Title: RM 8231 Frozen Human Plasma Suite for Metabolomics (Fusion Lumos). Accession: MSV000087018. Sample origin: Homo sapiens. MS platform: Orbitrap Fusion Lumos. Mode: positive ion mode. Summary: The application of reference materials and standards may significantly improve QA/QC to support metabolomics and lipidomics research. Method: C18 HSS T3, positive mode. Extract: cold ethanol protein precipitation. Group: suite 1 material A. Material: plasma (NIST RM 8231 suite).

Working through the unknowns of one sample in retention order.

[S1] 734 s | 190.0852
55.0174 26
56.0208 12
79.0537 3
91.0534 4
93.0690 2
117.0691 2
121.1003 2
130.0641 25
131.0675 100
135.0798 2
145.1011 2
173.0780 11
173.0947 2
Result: Composition C11H12NO2+; not identified further. Possibly formed in the source. Some main peaks are unassigned, so the spectrum may be mixed.

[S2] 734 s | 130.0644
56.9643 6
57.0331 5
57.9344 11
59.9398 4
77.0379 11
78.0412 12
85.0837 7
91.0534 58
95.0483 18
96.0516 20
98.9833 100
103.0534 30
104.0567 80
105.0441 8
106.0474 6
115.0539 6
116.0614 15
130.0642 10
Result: Composition C9H8N+; not identified further. This scan alone may not settle the call. Some main peaks are unassigned, so the spectrum may be mixed.

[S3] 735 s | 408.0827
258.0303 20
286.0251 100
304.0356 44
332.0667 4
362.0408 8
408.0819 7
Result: Tentatively CCOC(=O)c1c(COCC(=O)O)nc(C)c(C(=O)O)c1-c1ccccc1Cl (C19H18ClNO7, [M+H]+). Likely class: Benzene and substituted derivatives. Confidence 0.70.
Chance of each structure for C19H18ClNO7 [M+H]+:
  CCOC(=O)c1c(COCC(=O)O)nc(C)c(C(=O)O)c1-c1ccccc1Cl 70%
  CCOC(=O)c1c(C)nc(CO)c(C(=O)OCC(=O)O)c1-c1ccccc1Cl (in silico) 3%
  other 27%

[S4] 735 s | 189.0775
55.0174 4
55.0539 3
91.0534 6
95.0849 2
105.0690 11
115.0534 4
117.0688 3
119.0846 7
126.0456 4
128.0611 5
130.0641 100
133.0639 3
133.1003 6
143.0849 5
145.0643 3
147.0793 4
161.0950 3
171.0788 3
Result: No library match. Formula: undetermined. Small ions: 130.0641 C9H8N+, 119.0846 C9H11+. Often a marker: 130.0641 (indole methylene); isomers are possible.

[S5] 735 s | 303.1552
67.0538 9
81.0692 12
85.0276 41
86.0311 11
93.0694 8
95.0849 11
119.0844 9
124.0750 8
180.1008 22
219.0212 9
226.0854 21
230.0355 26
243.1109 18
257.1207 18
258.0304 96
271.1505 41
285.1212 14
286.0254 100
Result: Composition C16H24NaO4+; not identified further. This scan alone may not settle the call. Some main peaks are unassigned, so the spectrum may be mixed.

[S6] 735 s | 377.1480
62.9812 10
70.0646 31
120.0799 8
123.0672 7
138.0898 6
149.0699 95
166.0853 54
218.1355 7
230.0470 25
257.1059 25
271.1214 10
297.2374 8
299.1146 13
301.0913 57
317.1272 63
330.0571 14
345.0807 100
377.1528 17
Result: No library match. Formula: undetermined. Mass differences fit C2H4O2 to 317.1272. Small ions: 166.0853 C9H12NO2+, 120.0799 C8H10N+, 70.0646 C4H8N+. Often a marker: 70.0646 (proline immonium); isomers are possible.

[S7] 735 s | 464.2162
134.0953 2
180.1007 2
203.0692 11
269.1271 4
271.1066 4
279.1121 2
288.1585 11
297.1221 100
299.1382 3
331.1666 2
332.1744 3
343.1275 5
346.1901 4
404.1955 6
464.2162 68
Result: C26H30N3O5+; most likely C26H29N3O5 as [M+H]+. No structure assigned. Confidence 0.76.

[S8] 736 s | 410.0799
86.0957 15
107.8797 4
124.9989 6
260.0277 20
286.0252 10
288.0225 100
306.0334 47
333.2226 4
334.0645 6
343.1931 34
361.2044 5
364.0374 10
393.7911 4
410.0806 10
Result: Best ion formula, uncertain: C19H19ClNO7+. The selected precursor is its M+2 isotope peak.
